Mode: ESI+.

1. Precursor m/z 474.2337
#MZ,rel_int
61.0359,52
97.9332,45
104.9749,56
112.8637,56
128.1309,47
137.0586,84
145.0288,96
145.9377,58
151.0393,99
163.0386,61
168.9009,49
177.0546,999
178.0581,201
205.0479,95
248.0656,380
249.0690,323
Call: Main product ions: 177.0546 C10H9O3+, 163.0386 C9H7O3+, 151.0393 C8H7O3+, 145.0288 C9H5O2+. Ion formula probably C22H36NO10+. It comes off at 3.3 min.

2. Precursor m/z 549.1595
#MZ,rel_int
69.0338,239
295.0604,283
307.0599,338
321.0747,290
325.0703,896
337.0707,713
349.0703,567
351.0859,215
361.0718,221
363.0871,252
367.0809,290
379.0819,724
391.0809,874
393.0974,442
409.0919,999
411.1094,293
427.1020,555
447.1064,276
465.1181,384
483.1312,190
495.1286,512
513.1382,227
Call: Main product ions: 337.0707 C19H13O6+, 325.0703 C18H13O6+. C26H29O13+; most likely C26H28O13 as [M+H]+. No structure assigned. It comes off at 3.3 min.

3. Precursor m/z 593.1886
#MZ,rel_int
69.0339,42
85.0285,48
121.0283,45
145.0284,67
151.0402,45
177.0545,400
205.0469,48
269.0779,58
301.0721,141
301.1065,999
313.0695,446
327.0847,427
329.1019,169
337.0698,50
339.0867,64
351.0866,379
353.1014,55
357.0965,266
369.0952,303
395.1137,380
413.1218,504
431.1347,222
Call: Fragments: 413.1218 C22H21O8+, 301.1065 C17H17O5+. C28H33O14+; most likely C28H32O14 as [M+H]+. No structure assigned. Likely class: Flavonoids. It comes off at 3.3 min.
Possible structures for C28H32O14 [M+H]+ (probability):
COc1cc(-c2cc(=O)c3c(O)c(C4CC(O)C(O)C(C)O4)c(OC4OC(CO)C(O)C(O)C4O)cc3o2)ccc1O (0.18)
Torosaflavone B 3'-O-glucopyranoside, COc1ccc(-c2cc(=O)c3c(O)c(C4CC(O)C(O)C(C)O4)c(O)cc3o2)cc1OC1OC(CO)C(O)C(O)C1O (0.05)
none of these (0.77)

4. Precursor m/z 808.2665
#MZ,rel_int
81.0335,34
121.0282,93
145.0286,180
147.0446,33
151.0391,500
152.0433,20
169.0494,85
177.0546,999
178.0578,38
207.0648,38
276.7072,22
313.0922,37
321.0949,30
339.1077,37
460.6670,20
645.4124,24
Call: Assigned ions: 177.0546 C10H9O3+, 169.0494 C8H9O4+, 151.0391 C8H7O3+, 145.0286 C9H5O2+, 121.0282 C7H5O2+. Ion formula probably C37H46NO19+. It comes off at 3.4 min.

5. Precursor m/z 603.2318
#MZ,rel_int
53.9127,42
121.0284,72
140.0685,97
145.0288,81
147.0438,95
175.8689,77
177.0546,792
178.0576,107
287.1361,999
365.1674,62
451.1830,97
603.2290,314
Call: Ranked ion formulas (unconfirmed): C31H36N2NaO9+ (89% of fragment height). It comes off at 3.4 min.

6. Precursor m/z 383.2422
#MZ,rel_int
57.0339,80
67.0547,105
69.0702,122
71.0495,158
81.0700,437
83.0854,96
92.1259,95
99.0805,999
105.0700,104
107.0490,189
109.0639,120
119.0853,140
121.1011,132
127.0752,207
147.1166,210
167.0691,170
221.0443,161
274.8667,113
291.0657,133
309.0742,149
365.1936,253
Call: Peaks explained: 99.0805 C6H11O+, 81.0700 C6H9+. Ion formula probably C21H35O6+. It comes off at 3.6 min.
Possible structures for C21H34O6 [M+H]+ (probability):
CCCOCC1OC2OC3(CCCCC3)OC2C2OC3(CCCCC3)OC12 (0.13)
none of these (0.87)

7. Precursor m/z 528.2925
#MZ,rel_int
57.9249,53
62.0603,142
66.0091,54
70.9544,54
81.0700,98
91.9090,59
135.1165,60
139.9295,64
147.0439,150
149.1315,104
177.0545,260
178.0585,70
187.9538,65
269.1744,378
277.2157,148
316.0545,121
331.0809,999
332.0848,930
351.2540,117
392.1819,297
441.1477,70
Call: Small ions: 135.1165 C10H15+, 81.0700 C6H9+, 62.0603 C2H8NO+. It comes off at 3.7 min.

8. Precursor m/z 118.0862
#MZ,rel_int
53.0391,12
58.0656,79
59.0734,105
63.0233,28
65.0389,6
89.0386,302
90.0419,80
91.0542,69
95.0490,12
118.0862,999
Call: Ion formula C5H12NO2+; adduct and structure open. It comes off at 3.8 min.

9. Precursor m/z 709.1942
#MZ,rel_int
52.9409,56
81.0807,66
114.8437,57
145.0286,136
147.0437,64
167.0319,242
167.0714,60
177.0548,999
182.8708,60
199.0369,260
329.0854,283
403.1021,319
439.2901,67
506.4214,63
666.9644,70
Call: Fragment formulas: 403.1021 C20H19O9+, 199.0369 C10H8NaO3+, 177.0548 C10H9O3+, 167.0319 C6H8NaO4+. [M+Na]+ of C30H38O18; a weak lead is COc1cc(C=CC(=O)OCC2OC(COC(C)=O)(OC3OC(COC(C)=O)C(OC(C)=O)C(O)C3OC(C)=O)C(O)C2O)ccc1O or something close to it. It comes off at 3.8 min.
Possible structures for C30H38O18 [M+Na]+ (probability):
COc1cc(C=CC(=O)OC2C(O)C(CO)OC2(COC(C)=O)OC2OC(COC(C)=O)C(O)C(OC(C)=O)C2OC(C)=O)ccc1O (0.19)
COc1cc(C=CC(=O)OCC2OC(COC(C)=O)(OC3OC(COC(C)=O)C(OC(C)=O)C(O)C3OC(C)=O)C(O)C2O)ccc1O (0.17)
none of these (0.64)

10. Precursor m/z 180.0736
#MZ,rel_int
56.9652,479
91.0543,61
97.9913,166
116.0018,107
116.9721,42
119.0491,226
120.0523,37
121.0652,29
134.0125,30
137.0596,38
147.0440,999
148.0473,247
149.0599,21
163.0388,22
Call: [M+H]+ of C10H10O3; best candidate, uncertain: Methyl 4-hydroxycinnamate, COC(=O)C=Cc1ccc(O)cc1. The selected precursor is its M+1 isotope peak. It comes off at 3.9 min.

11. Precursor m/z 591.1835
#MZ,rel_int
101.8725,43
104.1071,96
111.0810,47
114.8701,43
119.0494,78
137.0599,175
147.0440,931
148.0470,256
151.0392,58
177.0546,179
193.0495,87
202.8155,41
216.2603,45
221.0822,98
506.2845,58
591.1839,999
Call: Ion formula probably C30H32NaO11+. Another ion of the same compound would help confirm this. It comes off at 4.0 min.

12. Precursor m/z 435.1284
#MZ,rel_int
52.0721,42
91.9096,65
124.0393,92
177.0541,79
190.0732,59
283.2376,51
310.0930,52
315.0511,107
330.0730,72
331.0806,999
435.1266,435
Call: Fragments: 331.0806 C17H15O7+, 315.0511 C16H11O7+. Ion formula probably C21H23O10+. It comes off at 4.1 min.

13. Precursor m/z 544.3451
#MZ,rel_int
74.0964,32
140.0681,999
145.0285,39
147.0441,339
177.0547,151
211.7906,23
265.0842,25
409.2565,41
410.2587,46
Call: Ranked ion formulas (unconfirmed): C26H51NNaO9+ (84% of fragment height). It comes off at 4.2 min.

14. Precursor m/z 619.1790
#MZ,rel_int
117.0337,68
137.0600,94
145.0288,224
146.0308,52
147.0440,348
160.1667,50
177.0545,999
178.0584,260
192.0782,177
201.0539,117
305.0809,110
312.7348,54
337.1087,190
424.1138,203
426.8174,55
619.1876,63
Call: Ion formula probably C31H32NaO12+. Another ion of the same compound would help confirm this. It comes off at 4.4 min.

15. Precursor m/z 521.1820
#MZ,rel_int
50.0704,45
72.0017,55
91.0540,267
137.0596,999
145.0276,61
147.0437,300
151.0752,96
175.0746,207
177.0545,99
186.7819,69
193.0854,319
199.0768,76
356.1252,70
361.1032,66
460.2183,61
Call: C29H29O9+; most likely C29H28O9 as [M+H]+. No structure assigned. A better scan would help confirm this. It comes off at 4.4 min.

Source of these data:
Source given for the study: C57BL/6N
Mass spectrometer: Q Exactive
Method: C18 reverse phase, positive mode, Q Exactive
Material: rodent bedding
Extract: methanol-water (1:1)
Time: pre sleep deprivation
Latitude and longitude as deposited: 42.06 N, 87.67 W
Study: ONR Primary - Stool
